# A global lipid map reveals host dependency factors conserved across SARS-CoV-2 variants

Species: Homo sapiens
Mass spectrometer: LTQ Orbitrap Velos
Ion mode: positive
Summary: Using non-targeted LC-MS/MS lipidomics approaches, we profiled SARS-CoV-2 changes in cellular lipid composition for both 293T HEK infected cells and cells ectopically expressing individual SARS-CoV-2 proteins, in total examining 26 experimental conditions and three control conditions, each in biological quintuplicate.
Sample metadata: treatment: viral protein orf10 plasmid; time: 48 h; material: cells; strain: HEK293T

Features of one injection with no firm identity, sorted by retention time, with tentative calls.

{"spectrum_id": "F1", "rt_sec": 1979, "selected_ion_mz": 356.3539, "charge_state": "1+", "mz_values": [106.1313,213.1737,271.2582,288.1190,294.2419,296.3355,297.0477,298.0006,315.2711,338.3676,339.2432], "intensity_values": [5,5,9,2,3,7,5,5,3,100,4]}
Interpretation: Ion formula probably C22H46NO2+. Much of the strong signal is not assigned to this ion.

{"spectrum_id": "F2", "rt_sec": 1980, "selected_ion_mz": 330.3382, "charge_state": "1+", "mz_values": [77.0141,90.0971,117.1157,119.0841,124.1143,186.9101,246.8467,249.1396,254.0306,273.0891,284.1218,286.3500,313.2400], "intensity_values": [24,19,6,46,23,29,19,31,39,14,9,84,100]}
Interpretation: Ion formula probably C20H44NO2+. Much of the strong signal is not assigned to this ion.

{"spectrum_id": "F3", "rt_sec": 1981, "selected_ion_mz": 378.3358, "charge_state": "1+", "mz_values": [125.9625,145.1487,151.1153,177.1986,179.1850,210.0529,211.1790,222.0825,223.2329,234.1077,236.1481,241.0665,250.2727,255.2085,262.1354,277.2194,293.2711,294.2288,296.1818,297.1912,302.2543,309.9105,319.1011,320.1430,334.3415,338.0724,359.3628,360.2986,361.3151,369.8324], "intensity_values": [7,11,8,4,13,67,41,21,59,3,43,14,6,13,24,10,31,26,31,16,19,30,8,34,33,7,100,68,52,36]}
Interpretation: The ion is C22H45NNaO2+. Another ion of the same compound would help confirm this. Much of the strong signal is not assigned to this ion.
